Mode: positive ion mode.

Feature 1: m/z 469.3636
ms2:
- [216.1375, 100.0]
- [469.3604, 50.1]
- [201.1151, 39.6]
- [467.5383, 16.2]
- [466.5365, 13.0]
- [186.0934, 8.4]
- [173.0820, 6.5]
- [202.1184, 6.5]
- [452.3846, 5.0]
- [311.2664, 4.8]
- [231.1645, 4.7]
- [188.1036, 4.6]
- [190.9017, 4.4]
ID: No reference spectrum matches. Candidate ion formulas, none certain: C26H49N2O5+ 0.09. By mass alone: 173.0820 C9H9N4+. tR 764 s.

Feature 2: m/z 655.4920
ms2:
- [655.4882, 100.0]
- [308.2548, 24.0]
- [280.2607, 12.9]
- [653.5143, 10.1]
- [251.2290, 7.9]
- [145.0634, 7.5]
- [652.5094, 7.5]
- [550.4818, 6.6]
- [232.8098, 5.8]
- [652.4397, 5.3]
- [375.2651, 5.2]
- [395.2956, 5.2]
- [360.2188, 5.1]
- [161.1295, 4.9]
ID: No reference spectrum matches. Formula: undetermined. tR 789 s.

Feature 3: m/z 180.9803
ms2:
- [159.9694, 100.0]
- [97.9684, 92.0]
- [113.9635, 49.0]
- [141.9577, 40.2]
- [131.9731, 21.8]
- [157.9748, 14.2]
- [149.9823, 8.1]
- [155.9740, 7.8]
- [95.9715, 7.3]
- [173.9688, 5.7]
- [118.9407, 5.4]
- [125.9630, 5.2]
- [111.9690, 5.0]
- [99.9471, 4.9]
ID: Likely inorganic or metal-containing ion. Estimated probability 0.80. tR 899 s.

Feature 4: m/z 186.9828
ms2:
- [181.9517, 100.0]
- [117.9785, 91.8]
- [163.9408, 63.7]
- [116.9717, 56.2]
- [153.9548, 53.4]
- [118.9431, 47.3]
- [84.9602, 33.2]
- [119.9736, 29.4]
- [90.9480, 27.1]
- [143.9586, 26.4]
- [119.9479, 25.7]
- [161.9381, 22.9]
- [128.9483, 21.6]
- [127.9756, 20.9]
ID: Likely inorganic or metal-containing ion. Estimated probability 0.65. tR 900 s.

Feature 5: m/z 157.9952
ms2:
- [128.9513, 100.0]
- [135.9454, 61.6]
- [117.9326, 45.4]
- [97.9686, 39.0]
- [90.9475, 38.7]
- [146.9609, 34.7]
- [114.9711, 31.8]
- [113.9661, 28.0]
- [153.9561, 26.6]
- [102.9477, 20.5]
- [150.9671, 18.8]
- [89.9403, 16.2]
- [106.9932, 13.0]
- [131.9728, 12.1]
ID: Likely inorganic or metal-containing ion. Estimated probability 0.65. tR 900 s.

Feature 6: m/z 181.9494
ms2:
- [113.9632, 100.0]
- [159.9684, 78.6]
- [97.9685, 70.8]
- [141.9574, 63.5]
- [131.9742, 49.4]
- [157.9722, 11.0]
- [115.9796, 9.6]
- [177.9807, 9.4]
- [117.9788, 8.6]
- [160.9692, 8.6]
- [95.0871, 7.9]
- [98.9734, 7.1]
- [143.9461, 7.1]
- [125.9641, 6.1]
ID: Likely inorganic or metal-containing ion. Estimated probability 0.80. tR 901 s.

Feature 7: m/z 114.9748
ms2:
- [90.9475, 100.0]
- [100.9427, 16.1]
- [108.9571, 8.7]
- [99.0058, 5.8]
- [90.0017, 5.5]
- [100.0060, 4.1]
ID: Likely inorganic or metal-containing ion. Estimated probability 0.80. tR 901 s.

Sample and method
Species: Mus musculus
Instrument: maXis
Preparation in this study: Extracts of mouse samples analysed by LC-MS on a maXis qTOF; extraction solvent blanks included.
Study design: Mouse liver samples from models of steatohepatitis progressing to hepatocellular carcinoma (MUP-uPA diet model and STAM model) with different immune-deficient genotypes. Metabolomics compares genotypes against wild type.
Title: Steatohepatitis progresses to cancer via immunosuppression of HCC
